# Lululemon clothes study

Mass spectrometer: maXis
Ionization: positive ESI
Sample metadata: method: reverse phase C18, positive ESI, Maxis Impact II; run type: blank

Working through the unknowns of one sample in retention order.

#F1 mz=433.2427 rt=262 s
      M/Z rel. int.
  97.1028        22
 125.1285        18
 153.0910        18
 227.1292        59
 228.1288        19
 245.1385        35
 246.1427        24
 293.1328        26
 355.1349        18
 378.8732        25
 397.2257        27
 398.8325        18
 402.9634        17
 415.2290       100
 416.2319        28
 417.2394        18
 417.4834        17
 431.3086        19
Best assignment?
Mass differences fit 2 H2O to 397.2257. Ion formula probably C21H37O9+.

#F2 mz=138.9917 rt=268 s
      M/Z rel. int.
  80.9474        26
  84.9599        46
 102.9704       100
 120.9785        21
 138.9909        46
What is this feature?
Likely inorganic or metal-containing ion.

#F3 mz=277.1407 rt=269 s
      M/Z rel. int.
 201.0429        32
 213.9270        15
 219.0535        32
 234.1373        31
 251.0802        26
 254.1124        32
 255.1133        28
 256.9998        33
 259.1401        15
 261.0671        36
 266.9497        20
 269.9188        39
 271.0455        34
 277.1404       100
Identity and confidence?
The ion is C14H22NaO4+. This ion alone may not settle the call. Much of the strong signal is not assigned to this ion.

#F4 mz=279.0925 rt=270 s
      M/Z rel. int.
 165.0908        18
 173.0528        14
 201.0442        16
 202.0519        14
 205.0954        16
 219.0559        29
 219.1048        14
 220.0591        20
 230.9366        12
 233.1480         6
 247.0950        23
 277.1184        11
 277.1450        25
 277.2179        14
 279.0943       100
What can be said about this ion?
Mass differences fit C6H6 to 201.0442. Ion formula probably C18H16OP+. Much of the strong signal is not assigned to this ion.

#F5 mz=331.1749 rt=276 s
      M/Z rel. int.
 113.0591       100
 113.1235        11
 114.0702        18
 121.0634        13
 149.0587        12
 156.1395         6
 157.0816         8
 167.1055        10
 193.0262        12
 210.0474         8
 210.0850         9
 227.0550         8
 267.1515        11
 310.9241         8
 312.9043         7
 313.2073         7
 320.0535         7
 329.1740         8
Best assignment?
Tentatively Tetraethylene glycol dimethacrylate, C=C(C)C(=O)OCCOCCOCCOCCOC(=O)C(=C)C (C16H26O7, [M+H]+).
Ranked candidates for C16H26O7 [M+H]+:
- 0.56 Tetraethylene glycol dimethacrylate, C=C(C)C(=O)OCCOCCOCCOCCOC(=O)C(=C)C
- 0.44 other

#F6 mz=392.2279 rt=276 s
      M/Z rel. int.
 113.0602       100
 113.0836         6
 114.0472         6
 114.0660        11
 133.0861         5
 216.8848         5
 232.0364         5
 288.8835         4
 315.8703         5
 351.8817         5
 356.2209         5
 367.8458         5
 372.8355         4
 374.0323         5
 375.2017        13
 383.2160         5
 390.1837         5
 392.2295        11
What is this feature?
Mass differences fit NH3 to 375.2017. Candidate ion formulas, none certain: C18H34NO8+ (45% of fragment height).

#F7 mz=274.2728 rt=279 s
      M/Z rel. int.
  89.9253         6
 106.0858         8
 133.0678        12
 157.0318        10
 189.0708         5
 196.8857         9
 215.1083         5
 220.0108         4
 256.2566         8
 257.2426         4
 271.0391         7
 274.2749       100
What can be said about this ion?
Ion formula probably C16H36NO2+. This scan alone may not settle the call.

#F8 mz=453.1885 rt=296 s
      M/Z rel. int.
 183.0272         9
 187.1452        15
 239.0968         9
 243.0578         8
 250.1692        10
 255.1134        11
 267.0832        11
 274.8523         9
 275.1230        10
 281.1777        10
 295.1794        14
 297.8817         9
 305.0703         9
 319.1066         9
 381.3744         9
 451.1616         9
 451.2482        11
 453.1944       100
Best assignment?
The ion is C24H30NaO7+. This ion alone may not settle the call.

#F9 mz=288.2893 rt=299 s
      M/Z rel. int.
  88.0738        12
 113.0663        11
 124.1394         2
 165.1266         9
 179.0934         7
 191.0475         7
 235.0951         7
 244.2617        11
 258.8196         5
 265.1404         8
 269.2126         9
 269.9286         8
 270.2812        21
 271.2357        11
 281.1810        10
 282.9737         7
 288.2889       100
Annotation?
Mass differences fit H2O to 270.2812. Ion formula probably C17H38NO2+.

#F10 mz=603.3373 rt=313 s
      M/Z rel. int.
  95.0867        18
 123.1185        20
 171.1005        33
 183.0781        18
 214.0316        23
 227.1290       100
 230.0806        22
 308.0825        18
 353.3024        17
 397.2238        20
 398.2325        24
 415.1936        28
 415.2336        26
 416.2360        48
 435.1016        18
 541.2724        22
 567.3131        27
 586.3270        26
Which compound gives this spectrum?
Mass differences fit 2 H2O to 567.3131. Ion formula probably C30H51O12+.

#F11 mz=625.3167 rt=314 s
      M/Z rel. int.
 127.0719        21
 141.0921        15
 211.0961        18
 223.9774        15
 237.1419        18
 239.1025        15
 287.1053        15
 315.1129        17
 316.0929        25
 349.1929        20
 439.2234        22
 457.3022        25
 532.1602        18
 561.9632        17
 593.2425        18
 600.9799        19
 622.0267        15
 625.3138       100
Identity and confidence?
The ion is C30H50NaO12+. This ion alone may not settle the call.

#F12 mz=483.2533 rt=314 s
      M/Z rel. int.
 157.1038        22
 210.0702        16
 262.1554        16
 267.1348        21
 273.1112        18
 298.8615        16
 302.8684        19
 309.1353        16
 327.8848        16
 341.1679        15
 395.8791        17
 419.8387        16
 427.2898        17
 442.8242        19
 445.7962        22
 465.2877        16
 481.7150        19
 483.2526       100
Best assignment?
Ion formula probably C23H40NaO9+. This ion alone may not settle the call. Much of the strong signal is not assigned to this ion.

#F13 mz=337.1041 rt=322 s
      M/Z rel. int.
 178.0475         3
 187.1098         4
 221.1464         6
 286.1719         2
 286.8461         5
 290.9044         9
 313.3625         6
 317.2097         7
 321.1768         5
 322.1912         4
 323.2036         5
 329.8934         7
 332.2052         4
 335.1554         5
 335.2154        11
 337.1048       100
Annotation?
Ion formula probably C18H18NaO5+. This ion alone may not settle the call.

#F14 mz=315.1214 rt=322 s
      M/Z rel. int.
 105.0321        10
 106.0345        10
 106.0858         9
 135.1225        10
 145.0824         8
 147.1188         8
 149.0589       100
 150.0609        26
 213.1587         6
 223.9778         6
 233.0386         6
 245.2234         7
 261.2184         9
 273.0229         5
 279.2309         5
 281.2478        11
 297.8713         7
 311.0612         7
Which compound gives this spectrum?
Likely Diethylene glycol dibenzoate, O=C(OCCOCCOC(=O)c1ccccc1)c1ccccc1 (C18H18O5, [M+H]+). This scan alone may not settle the call.
Ranked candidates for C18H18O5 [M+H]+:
- 0.83 Diethylene glycol dibenzoate, O=C(OCCOCCOC(=O)c1ccccc1)c1ccccc1
- 0.17 other

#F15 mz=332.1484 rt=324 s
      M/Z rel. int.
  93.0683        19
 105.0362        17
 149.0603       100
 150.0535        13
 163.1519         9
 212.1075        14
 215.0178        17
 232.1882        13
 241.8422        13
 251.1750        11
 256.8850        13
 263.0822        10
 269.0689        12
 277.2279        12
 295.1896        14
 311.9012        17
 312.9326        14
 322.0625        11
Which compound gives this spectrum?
The ion is C18H22NO5+. This scan alone may not settle the call.
